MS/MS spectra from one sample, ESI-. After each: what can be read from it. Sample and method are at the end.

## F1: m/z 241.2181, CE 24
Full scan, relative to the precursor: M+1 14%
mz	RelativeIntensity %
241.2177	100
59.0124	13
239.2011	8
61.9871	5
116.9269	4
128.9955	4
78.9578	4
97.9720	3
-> Ion formula probably C15H29O2-. It comes off at 23 s.

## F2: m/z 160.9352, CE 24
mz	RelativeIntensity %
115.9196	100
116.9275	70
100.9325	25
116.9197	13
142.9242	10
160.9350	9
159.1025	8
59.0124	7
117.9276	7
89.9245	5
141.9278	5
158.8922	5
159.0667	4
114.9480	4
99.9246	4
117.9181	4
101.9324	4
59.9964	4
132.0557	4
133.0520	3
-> Likely inorganic or metal-containing ion. The spectrum may be mixed. It comes off at 40 s.

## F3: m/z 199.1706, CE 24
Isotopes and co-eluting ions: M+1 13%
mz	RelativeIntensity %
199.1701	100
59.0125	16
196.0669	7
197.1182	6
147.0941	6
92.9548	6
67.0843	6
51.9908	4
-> Ion formula probably C12H23O2-. A better scan would help confirm this. It comes off at 47 s.

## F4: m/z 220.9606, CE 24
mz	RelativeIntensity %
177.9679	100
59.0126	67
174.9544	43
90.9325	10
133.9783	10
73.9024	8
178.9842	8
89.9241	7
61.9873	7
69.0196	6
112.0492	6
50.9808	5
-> Likely inorganic or metal-containing ion. The spectrum may be mixed. It comes off at 41 s.

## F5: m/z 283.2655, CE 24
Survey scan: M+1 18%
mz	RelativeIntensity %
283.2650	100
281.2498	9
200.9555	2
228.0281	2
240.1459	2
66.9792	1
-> Ion C18H35O2-, likely [M-H]- of C18H36O2; structure open. It comes off at 33 s.

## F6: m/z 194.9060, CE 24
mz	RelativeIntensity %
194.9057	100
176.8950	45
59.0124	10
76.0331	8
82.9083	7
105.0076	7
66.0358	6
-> Likely inorganic or metal-containing ion. A better scan would help confirm this. It comes off at 35 s.

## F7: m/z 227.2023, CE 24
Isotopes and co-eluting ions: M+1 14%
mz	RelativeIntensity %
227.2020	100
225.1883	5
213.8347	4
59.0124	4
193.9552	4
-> The ion is C14H27O2-. A better scan would help confirm this. It comes off at 33 s.

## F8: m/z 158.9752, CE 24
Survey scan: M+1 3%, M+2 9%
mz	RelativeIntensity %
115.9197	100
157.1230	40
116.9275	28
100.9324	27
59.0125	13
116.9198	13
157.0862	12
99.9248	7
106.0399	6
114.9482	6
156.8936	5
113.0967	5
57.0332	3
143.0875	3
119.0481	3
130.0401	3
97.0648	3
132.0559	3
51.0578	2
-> Likely inorganic or metal-containing ion. It comes off at 26 s.

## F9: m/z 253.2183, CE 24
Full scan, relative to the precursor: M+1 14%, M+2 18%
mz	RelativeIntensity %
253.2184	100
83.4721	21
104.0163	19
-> Ion formula probably C16H29O2-. A better scan would help confirm this. It comes off at 22 s.

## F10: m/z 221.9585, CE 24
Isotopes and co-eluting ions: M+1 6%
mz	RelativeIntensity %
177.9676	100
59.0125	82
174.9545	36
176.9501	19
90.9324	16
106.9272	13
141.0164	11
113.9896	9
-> Likely inorganic or metal-containing ion. It comes off at 46 s.

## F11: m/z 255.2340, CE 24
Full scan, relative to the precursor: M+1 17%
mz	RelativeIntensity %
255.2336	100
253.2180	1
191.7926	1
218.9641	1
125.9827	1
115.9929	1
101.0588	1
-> The ion is C16H31O2-. It comes off at 31 s.

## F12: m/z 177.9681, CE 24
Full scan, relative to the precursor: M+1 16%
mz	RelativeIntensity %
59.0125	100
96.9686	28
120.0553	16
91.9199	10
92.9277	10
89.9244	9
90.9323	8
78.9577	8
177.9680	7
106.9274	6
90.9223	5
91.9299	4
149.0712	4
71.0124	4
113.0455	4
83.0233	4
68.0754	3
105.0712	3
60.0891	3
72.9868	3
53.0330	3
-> Likely inorganic or metal-containing ion. It comes off at 44 s.

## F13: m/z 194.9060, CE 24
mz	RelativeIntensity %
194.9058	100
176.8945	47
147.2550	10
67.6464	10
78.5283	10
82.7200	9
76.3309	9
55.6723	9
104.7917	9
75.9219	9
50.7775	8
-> Likely inorganic or metal-containing ion. A better scan would help confirm this. It comes off at 46 s.

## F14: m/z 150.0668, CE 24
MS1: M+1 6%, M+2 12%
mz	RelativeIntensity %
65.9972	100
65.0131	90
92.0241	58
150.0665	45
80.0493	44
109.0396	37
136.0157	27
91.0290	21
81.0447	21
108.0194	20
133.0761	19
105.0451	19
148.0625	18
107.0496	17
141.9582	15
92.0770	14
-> Losses from the precursor: C3H6 to 108.0194, CH3NO to 105.0451. No formula scored well. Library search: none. It comes off at 47 s.

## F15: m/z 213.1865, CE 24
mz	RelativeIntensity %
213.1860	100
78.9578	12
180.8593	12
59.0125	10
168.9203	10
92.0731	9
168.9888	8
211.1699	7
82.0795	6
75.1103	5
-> Ion formula probably C13H25O2-. A better scan would help confirm this. The spectrum may be mixed. It comes off at 24 s.

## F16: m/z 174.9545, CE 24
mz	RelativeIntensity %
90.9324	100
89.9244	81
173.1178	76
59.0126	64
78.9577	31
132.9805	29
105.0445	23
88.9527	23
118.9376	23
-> Likely inorganic or metal-containing ion. A better scan would help confirm this. The spectrum may be mixed. It comes off at 16 s.

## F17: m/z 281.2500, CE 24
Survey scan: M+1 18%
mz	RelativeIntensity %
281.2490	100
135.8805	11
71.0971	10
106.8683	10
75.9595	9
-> Ion formula probably C18H33O2-. It comes off at 26 s.

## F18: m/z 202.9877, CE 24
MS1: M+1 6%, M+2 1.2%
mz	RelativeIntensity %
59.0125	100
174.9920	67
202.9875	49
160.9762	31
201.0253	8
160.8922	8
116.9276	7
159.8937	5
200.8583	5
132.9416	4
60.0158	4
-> Losses from the precursor: CO to 174.9920, C2H2O to 160.9762. No formula scored well. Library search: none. It comes off at 43 s.

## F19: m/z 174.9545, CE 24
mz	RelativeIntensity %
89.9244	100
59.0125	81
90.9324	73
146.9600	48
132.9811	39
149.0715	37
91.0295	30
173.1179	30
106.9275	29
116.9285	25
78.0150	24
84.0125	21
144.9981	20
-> Likely inorganic or metal-containing ion. A better scan would help confirm this. The spectrum may be mixed. It comes off at 38 s.

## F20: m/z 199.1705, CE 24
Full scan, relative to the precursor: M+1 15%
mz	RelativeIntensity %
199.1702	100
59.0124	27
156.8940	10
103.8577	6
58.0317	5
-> Ion formula probably C12H23O2-. A better scan would help confirm this. It comes off at 15 s.

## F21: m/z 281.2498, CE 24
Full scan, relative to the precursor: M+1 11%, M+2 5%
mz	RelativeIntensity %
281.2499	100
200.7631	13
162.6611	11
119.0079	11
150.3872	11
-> Ion formula probably C18H33O2-. A better scan would help confirm this. It comes off at 15 s.

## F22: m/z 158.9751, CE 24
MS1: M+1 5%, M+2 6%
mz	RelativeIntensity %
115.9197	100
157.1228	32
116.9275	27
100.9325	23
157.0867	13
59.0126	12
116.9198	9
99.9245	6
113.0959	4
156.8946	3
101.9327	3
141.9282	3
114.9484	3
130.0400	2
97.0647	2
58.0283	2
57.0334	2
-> Likely inorganic or metal-containing ion. It comes off at 47 s.

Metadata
Organism or sample type: Homo sapiens
Acquired on: Thermo Q Exactive Orbitrap
Sample: strain: THP1; material: cultured cells; genotype: IFITM3 overexpression; chromatography: Reversed phase; ACQUITY UPLC HSS T3 (150 x 2.1mm,1.8um); group: THP1 Oe-IFITM3
Data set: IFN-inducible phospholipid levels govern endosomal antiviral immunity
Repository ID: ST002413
